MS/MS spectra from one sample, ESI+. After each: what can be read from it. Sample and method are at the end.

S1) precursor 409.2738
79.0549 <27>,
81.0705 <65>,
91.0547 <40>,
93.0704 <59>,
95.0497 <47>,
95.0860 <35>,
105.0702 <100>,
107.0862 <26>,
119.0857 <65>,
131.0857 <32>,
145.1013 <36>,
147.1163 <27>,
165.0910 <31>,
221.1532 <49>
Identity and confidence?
Likely formula C27H36O3 ([M+H]+, ion C27H37O3+). Confidence 0.79. CE 27.5.
Structure candidates for C27H36O3 [M+H]+, most likely first: 23% Apo-10'-violaxanthal, CC(C=CC=O)=CC=CC=C(C)C=CC=C(C)C=CC12OC1(C)CC(O)CC2(C)C; 5% CC(C=CC=O)=CC=CC=C(C)C=CC=C(C)C1C=C2C(C)(C)CC(O)CC2(C)O1 (in silico); 3% CC(=O)CCCC(C)(C)C(=O)C=CC(C)=CC=CC(C)=CC=CC=C(C)C=CC=O; 69% other
Assigned peaks: 221.1532 C14H21O2+; 165.0910 C10H13O2+; 147.1163 C11H15+; 145.1013 C11H13+; 131.0857 C10H11+; 119.0857 C9H11+; 107.0862 C8H11+; 105.0702 C8H9+; 95.0860 C7H11+; 95.0497 C6H7O+; 93.0704 C7H9+; 91.0547 C7H7+; 81.0705 C6H9+; 79.0549 C6H7+

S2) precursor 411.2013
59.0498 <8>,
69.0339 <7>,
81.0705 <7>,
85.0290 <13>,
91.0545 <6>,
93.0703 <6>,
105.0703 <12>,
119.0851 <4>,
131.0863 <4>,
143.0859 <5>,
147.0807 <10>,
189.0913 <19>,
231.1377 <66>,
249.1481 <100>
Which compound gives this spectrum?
Likely formula C21H30O8 ([M+H]+, ion C21H31O8+). Confidence 0.85. CE 27.5.
Assigned peaks: 249.1481 C15H21O3+; 231.1377 C15H19O2+; 189.0913 C12H13O2+; 147.0807 C10H11O+; 143.0859 C11H11+; 131.0863 C10H11+; 119.0851 C9H11+; 105.0703 C8H9+; 93.0703 C7H9+; 91.0545 C7H7+; 85.0290 C4H5O2+; 81.0705 C6H9+; 69.0339 C4H5O+; 59.0498 C3H7O+

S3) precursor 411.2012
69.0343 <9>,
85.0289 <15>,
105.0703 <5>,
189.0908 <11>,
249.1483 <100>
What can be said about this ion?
Likely formula C21H30O8 ([M+H]+, ion C21H31O8+). Confidence 0.87. CE 27.5.
Assigned peaks: 249.1483 C15H21O3+; 189.0908 C12H13O2+; 105.0703 C8H9+; 85.0289 C4H5O2+; 69.0343 C4H5O+

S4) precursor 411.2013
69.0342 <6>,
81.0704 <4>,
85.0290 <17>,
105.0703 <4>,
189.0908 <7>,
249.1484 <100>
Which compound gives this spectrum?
Likely formula C21H30O8 ([M+H]+, ion C21H31O8+). Confidence 0.87. CE 27.5.
Assigned peaks: 249.1484 C15H21O3+; 189.0908 C12H13O2+; 105.0703 C8H9+; 85.0290 C4H5O2+; 81.0704 C6H9+; 69.0342 C4H5O+

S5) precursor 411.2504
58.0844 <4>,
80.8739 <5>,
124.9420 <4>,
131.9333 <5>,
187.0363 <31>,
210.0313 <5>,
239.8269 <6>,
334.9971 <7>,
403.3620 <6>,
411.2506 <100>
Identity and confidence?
Ion formula probably C24H36NaO4+. CE 27.5.

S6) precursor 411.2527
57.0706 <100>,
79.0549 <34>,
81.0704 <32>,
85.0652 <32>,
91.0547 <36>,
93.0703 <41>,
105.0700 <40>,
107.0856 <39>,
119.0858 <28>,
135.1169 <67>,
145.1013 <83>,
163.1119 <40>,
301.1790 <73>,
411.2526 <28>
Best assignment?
Ion formula probably C26H35O4+. Confidence 0.81. CE 27.5.
Assigned peaks: 411.2526 precursor; 163.1119 C11H15O+; 145.1013 C11H13+; 135.1169 C10H15+; 119.0858 C9H11+; 107.0856 C8H11+; 105.0700 C8H9+; 93.0703 C7H9+; 91.0547 C7H7+; 85.0652 C5H9O+; 81.0704 C6H9+; 79.0549 C6H7+; 57.0706 C4H9+

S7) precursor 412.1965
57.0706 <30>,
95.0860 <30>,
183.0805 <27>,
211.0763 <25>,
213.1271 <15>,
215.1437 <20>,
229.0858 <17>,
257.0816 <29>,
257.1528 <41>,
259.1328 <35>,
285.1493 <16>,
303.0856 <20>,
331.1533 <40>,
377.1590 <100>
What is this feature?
Ion formula probably C20H30NO8+. Confidence 0.83. CE 27.5.
Assigned peaks: 377.1590 C20H25O7+ loss of H2O + NH3; 285.1493 C18H21O3+; 259.1328 C16H19O3+; 215.1437 C15H19O+; 213.1271 C15H17O+; 211.0763 C14H11O2+; 183.0805 C13H11O+; 95.0860 C7H11+; 57.0706 C4H9+

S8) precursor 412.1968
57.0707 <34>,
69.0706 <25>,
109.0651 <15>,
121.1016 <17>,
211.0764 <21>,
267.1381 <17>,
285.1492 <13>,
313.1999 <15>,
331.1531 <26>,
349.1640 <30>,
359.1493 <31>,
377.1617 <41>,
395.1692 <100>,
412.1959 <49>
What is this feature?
Likely formula C20H26O8 ([M+NH4]+, ion C20H30NO8+). Confidence 0.79. CE 27.5.
Assigned peaks: 412.1959 precursor; 395.1692 C20H27O8+ loss of NH3; 359.1493 C20H23O6+ loss of 2 H2O + NH3; 349.1640 C19H25O6+ loss of CH5NO2; 285.1492 C18H21O3+; 267.1381 C18H19O2+; 211.0764 C14H11O2+; 121.1016 C9H13+; 109.0651 C7H9O+; 69.0706 C5H9+; 57.0707 C4H9+

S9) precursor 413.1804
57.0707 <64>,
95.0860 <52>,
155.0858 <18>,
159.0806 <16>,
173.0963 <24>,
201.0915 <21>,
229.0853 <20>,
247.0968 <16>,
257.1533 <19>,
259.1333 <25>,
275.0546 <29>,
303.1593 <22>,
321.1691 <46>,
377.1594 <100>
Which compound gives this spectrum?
Ion formula probably C20H29O9+. Confidence 0.82. CE 27.5.
Structure candidates for C20H28O9 [M+H]+, most likely first: 12% CC1COC2CC34C5OC(=O)C3(OC3OC(O)C(O)C34C(C(C)(C)C)C5O)C12O; 4% CC1COC2C(O)C34C5CC(C(C)(C)C)C36C(OC(O)C6O)OC4(C(=O)O5)C12O; 84% other
Assigned peaks: 377.1594 C20H25O7+ loss of 2 H2O; 321.1691 C18H25O5+ loss of C2H4O4; 303.1593 C18H23O4+; 259.1333 C16H19O3+; 257.1533 C17H21O2+; 247.0968 C14H15O4+; 201.0915 C13H13O2+; 173.0963 C12H13O+; 159.0806 C11H11O+; 155.0858 C12H11+; 95.0860 C7H11+; 57.0707 C4H9+

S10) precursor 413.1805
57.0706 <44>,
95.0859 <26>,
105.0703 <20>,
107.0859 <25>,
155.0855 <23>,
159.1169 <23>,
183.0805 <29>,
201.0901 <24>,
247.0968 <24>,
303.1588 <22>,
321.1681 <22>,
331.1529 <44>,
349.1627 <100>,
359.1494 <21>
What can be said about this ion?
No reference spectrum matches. Formula: undetermined. Precursor loses 3 H2O to 359.1494. Small ions: 159.1169 C12H15+, 155.0855 C12H11+, 107.0859 C8H11+, 105.0703 C8H9+, 95.0859 C7H11+. CE 27.5.

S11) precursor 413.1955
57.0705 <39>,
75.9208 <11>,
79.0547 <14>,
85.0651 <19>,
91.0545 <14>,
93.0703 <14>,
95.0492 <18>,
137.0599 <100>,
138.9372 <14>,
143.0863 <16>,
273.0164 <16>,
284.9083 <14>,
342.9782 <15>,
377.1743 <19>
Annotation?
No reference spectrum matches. Formula: undetermined. Precursor loses 2 H2O to 377.1743. Small ions: 137.0599 C8H9O2+, 95.0492 C6H7O+, 93.0703 C7H9+, 91.0545 C7H7+, 85.0651 C5H9O+, 79.0547 C6H7+. CE 27.5.

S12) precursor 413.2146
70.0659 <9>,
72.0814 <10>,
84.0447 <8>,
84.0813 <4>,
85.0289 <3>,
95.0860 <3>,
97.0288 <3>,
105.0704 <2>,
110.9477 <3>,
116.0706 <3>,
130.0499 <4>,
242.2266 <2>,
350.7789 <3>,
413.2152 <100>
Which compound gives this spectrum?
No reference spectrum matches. Formula: undetermined. Small ions: 130.0499 C5H8NO3+, 116.0706 C5H10NO2+, 105.0704 C8H9+, 97.0288 C5H5O2+, 95.0860 C7H11+, 85.0289 C4H5O2+, 84.0813 C5H10N+, 84.0447 C4H6NO+. Commonly read as 84.0813 (lysine or pipecolate immonium), 84.0447 (glutamate or glutamine fragment), though other structures fit. CE 27.5.

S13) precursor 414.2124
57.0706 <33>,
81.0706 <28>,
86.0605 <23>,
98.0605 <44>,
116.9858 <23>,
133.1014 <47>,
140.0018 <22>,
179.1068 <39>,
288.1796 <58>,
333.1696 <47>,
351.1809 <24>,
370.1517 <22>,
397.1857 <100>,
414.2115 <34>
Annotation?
Ion formula probably C20H32NO8+. Confidence 0.80. CE 27.5.
Assigned peaks: 414.2115 precursor; 397.1857 C20H29O8+ loss of NH3; 351.1809 C19H27O6+ loss of CH5NO2; 333.1696 C19H25O5+ loss of CH7NO3; 179.1068 C11H15O2+; 133.1014 C10H13+; 81.0706 C6H9+; 57.0706 C4H9+

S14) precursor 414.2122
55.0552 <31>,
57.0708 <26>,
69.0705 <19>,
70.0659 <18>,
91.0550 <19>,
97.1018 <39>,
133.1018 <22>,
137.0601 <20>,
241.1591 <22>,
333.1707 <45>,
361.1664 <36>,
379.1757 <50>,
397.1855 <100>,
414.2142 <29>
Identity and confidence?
Ion formula probably C20H32NO8+. Confidence 0.85. CE 27.5.
Assigned peaks: 414.2142 precursor; 397.1855 C20H29O8+ loss of NH3; 379.1757 C20H27O7+ loss of H2O + NH3; 333.1707 C19H25O5+ loss of CH7NO3; 241.1591 C17H21O+; 137.0601 C8H9O2+; 133.1018 C10H13+; 97.1018 C7H13+; 91.0550 C7H7+; 69.0705 C5H9+; 57.0708 C4H9+; 55.0552 C4H7+

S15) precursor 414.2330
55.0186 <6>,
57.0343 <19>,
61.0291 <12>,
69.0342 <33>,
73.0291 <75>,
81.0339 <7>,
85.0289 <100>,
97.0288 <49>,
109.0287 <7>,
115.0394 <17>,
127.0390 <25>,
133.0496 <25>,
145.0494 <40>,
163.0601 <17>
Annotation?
Tentatively hexyl 6-O-pentopyranosylhexopyranoside, CCCCCCOC1OC(COC2OCC(O)C(O)C2O)C(O)C(O)C1O or a related isomer (C17H32O10, [M+NH4]+). Confidence 0.62. CE 27.5.
Structure candidates for C17H32O10 [M+NH4]+, most likely first: 62% hexyl 6-O-pentopyranosylhexopyranoside, CCCCCCOC1OC(COC2OCC(O)C(O)C2O)C(O)C(O)C1O; 3% 1-Hexanol arabinosylglucoside, CCCCCCOC1OC(COC2OC(CO)C(O)C2O)C(O)C(O)C1O; 35% other
Assigned peaks: 163.0601 C6H11O5+; 145.0494 C6H9O4+; 133.0496 C5H9O4+; 127.0390 C6H7O3+; 115.0394 C5H7O3+; 109.0287 C6H5O2+; 97.0288 C5H5O2+; 85.0289 C4H5O2+; 81.0339 C5H5O+; 73.0291 C3H5O2+; 69.0342 C4H5O+; 61.0291 C2H5O2+; 57.0343 C3H5O+; 55.0186 C3H3O+

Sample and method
Source given for the study: Ginkgo biloba
MS platform: Q Exactive
Study: Reference metabolome of Ginkgo biloba, several tissues, redundant spectra removed
